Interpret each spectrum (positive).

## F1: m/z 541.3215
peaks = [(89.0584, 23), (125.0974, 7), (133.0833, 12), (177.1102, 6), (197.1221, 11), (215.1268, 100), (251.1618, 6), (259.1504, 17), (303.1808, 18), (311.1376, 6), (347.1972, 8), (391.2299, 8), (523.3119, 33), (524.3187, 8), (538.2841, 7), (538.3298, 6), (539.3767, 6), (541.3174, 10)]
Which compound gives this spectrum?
Tentative composition C25H49O12+. A better scan would help confirm this. Estimated probability 0.69. Retention 221 s.
Peaks: 541.3174 = precursor; 391.2299 = C19H35O8+ (loss of C6H14O4); 215.1268 = C11H19O4+; 89.0584 = C4H9O2+
Ranked candidates for C25H48O12 [M+H]+: O=C(O)CCCCCCCC(=O)OCCOCCOCCOCCOCCOCCOCCOCCO (in silico) (0.11); other (0.89)

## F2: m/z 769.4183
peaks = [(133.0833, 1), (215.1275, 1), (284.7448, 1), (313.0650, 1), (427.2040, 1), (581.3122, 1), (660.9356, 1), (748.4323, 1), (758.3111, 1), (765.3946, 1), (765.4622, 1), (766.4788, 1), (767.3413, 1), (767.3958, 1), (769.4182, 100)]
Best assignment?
Tentative composition C34H66NaO17+. Another ion of the same compound would help confirm this. Retention 222 s.

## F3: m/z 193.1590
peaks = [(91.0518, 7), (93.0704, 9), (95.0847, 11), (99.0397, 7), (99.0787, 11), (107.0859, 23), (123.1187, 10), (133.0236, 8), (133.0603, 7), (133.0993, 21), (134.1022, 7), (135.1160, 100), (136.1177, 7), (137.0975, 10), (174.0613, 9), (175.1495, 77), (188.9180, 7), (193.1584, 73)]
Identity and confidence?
Ion C13H21O+, likely [M+H]+ of C13H20O; structure open. A better scan would help confirm this. Estimated probability 0.74. Retention 222 s.
Peaks: 193.1584 = precursor; 135.1160 = C10H15+ (loss of C3H6O); 107.0859 = C8H11+ (loss of C5H10O); 95.0847 = C7H11+ (loss of C6H10O); 93.0704 = C7H9+ (loss of C6H12O)
Ranked candidates for C13H20O [M+H]+: 1-(3-methyl-6-prop-1-en-2-ylcyclohex-2-en-1-yl)propan-2-one, C=C(C)C1CCC(C)=CC1CC(C)=O (0.08); CC(=O)CCC1=C(C)C=CCC1(C)C (0.07); other (0.85)

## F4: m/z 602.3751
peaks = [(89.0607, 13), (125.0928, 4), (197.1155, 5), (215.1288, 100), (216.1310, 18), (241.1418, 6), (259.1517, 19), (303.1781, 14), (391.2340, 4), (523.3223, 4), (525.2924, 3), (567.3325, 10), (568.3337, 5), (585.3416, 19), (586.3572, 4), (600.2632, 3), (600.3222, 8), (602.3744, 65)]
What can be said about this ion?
Tentative composition C27H56NO13+. A better scan would help confirm this. Estimated probability 0.73. Retention 223 s.
Peaks: 602.3744 = precursor; 303.1781 = C15H27O6+; 241.1418 = C13H21O4+; 215.1288 = C14H17NO+•

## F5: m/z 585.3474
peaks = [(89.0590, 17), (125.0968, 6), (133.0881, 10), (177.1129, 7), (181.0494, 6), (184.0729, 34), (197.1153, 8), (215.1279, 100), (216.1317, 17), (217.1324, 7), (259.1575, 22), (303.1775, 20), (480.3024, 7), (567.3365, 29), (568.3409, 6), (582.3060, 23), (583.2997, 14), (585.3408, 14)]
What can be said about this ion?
Neutral losses: H2O to 567.3365. Small ions: 89.0590 C4H9O2+. Commonly read as 89.0590 (polyethylene glycol unit), though other structures fit. No confident formula. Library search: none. Retention 223 s.

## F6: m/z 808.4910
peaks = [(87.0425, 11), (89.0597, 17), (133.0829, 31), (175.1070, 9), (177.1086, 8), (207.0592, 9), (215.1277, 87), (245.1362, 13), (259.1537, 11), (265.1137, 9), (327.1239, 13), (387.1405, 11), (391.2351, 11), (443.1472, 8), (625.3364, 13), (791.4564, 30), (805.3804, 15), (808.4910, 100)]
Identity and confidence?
Small ions: 89.0597 C4H9O2+. Commonly read as 89.0597 (polyethylene glycol unit), though other structures fit. No confident formula. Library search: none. Retention 225 s.

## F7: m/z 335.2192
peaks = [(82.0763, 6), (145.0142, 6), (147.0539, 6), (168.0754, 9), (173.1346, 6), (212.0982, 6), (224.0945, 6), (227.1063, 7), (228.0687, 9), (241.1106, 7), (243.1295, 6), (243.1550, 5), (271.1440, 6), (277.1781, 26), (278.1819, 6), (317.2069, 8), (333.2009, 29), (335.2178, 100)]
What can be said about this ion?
Tentative composition C18H32NaO4+. Retention 225 s.

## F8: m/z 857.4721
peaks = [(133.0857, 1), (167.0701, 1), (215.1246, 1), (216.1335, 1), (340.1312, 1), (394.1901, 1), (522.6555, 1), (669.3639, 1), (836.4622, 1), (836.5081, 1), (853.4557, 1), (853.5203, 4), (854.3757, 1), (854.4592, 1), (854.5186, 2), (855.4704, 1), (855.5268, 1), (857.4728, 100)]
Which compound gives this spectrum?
Small ions: 167.0701 C9H11O3+, 133.0857 C6H13O3+. Commonly read as 133.0857 (polyethylene glycol unit), though other structures fit. No confident formula. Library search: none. Retention 225 s.

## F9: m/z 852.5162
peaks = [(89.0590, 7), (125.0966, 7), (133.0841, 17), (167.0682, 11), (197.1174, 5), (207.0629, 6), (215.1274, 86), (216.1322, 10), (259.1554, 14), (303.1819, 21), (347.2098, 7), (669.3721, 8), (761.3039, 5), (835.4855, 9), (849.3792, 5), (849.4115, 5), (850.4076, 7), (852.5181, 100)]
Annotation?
Neutral losses: NH3 to 835.4855. Small ions: 89.0590 C4H9O2+. No confident formula. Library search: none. Retention 227 s.

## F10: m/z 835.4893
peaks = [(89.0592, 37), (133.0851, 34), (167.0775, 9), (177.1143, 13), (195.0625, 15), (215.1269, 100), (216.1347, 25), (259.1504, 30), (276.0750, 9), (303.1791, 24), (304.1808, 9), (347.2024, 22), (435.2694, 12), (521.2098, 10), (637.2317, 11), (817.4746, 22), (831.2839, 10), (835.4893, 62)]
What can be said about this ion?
Neutral losses: H2O to 817.4746. Small ions: 89.0592 C4H9O2+. Commonly read as 89.0592 (polyethylene glycol unit), though other structures fit. No confident formula. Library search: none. Retention 227 s.

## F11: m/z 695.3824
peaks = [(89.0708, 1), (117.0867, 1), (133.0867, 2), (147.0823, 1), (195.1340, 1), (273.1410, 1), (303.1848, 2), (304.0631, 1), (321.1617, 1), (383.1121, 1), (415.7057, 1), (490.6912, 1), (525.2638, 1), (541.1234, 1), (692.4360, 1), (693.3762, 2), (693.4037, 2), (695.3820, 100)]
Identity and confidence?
Composition C31H60NaO15+; not identified further. Another ion of the same compound would help confirm this. Retention 228 s.

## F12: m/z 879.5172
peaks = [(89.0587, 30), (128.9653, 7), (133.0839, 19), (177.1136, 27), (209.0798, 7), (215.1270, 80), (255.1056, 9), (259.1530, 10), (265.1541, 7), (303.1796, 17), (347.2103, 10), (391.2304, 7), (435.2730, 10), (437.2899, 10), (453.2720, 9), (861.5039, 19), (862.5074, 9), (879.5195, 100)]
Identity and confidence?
Neutral losses: H2O to 861.5039. Small ions: 89.0587 C4H9O2+. Commonly read as 89.0587 (polyethylene glycol unit), though other structures fit. No confident formula. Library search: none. Retention 228 s.

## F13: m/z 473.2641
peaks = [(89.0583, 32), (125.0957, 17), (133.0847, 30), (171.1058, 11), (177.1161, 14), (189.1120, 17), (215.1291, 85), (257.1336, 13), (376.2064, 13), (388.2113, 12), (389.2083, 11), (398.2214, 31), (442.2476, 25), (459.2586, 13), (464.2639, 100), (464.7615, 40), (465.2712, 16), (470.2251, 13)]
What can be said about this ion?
Small ions: 125.0957 C8H13O+. No confident formula. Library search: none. Retention 229 s.

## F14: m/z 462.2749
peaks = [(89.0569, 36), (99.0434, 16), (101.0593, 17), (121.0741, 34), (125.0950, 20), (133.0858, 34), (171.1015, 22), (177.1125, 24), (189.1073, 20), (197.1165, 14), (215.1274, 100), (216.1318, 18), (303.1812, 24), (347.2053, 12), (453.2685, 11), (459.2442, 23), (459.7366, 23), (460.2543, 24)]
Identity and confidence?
Small ions: 171.1015 C9H15O3+, 133.0858 C6H13O3+, 101.0593 C5H9O2+. Commonly read as 133.0858 (polyethylene glycol unit), though other structures fit. No confident formula. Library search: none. Retention 230 s.

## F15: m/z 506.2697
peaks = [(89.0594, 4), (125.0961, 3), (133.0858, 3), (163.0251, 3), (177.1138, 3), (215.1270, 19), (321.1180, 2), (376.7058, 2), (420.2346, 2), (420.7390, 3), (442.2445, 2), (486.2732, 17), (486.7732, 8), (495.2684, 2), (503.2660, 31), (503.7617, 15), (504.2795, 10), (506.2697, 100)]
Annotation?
Small ions: 133.0858 C6H13O3+, 125.0961 C8H13O+, 89.0594 C4H9O2+. No confident formula. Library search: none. Retention 231 s.

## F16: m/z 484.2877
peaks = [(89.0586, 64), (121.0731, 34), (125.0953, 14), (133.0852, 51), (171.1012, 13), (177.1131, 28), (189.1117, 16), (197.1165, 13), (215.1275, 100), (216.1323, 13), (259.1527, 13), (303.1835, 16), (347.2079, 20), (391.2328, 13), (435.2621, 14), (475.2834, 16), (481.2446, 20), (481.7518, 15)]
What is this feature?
Tentative composition C25H42NO8+. A better scan would help confirm this. Estimated probability 0.68. Retention 232 s.
Peaks: 391.2328 = C19H35O8+ (loss of C6H7N); 347.2079 = C20H29NO4+•; 259.1527 = C13H23O5+; 215.1275 = C11H19O4+; 197.1165 = C11H17O3+; 189.1117 = C9H17O4+; 171.1012 = C9H15O3+; 133.0852 = C6H13O3+; 125.0953 = C8H13O+; 89.0586 = C4H9O2+

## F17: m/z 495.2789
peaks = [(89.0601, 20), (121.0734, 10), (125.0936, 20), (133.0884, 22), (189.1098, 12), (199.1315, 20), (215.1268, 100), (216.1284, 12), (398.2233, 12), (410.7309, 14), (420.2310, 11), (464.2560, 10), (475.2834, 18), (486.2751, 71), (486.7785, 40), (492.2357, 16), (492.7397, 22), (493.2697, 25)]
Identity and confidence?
Tentative composition C23H43O11+. A better scan would help confirm this. Some main peaks are unassigned, so the spectrum may be mixed. Retention 232 s.

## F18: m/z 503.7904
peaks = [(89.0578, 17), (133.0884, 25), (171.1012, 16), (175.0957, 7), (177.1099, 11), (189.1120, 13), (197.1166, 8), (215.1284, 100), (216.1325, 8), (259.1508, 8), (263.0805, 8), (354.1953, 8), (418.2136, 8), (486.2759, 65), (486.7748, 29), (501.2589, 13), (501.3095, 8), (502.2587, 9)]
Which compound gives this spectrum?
Small ions: 171.1012 C9H15O3+. No confident formula. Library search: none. Retention 232 s.

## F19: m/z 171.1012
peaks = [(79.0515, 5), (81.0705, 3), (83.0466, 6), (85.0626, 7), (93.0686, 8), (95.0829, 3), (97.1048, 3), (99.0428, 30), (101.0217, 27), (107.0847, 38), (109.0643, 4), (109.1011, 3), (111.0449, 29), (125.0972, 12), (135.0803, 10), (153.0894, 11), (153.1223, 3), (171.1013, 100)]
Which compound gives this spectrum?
Composition C9H15O3+; not identified further. A better scan would help confirm this. Retention 232 s.

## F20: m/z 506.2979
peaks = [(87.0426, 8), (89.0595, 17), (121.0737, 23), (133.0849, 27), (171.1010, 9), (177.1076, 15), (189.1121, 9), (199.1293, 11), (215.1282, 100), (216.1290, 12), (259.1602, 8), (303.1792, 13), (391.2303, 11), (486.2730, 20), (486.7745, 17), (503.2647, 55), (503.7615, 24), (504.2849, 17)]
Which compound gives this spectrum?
Small ions: 171.1010 C9H15O3+, 89.0595 C4H9O2+. Commonly read as 89.0595 (polyethylene glycol unit), though other structures fit. No confident formula. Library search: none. Retention 232 s.

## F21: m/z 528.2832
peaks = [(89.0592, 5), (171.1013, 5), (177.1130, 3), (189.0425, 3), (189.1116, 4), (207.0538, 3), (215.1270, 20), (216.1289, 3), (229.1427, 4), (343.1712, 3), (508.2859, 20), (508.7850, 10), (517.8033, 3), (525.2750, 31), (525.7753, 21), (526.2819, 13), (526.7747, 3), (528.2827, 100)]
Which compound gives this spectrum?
Small ions: 171.1013 C9H15O3+, 89.0592 C4H9O2+. Commonly read as 89.0592 (polyethylene glycol unit), though other structures fit. No confident formula. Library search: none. Retention 233 s.

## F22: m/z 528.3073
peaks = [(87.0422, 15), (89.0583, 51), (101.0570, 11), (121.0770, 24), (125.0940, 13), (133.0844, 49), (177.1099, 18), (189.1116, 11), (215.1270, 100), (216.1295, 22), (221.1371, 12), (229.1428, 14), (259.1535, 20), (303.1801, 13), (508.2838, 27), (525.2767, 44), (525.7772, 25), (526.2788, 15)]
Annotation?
No confident formula. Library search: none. Retention 234 s.

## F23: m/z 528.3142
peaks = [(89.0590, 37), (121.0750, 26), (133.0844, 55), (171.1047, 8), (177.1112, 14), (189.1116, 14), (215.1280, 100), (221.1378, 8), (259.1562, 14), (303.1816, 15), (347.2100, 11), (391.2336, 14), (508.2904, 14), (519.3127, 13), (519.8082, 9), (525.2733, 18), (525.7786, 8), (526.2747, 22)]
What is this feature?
Small ions: 121.0750 C7H9N2+, 89.0590 C4H9O2+. Commonly read as 89.0590 (polyethylene glycol unit), though other structures fit. No confident formula. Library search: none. Retention 235 s.

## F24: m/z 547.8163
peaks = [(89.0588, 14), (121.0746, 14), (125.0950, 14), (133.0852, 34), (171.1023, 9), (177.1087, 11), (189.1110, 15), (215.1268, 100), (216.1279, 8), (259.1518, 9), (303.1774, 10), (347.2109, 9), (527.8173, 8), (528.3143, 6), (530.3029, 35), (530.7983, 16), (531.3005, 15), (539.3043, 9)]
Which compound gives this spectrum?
Small ions: 133.0852 C6H13O3+, 89.0588 C4H9O2+. Commonly read as 133.0852 (polyethylene glycol unit), though other structures fit. No confident formula. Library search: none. Retention 235 s.

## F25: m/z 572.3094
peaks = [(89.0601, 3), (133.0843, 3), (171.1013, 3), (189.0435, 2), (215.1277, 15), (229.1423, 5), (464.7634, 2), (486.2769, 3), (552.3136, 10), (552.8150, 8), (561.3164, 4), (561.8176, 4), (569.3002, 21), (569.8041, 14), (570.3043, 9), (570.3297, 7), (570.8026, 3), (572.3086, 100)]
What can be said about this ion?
Small ions: 171.1013 C9H15O3+, 89.0601 C4H9O2+. Commonly read as 89.0601 (polyethylene glycol unit), though other structures fit. No confident formula. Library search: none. Retention 236 s.
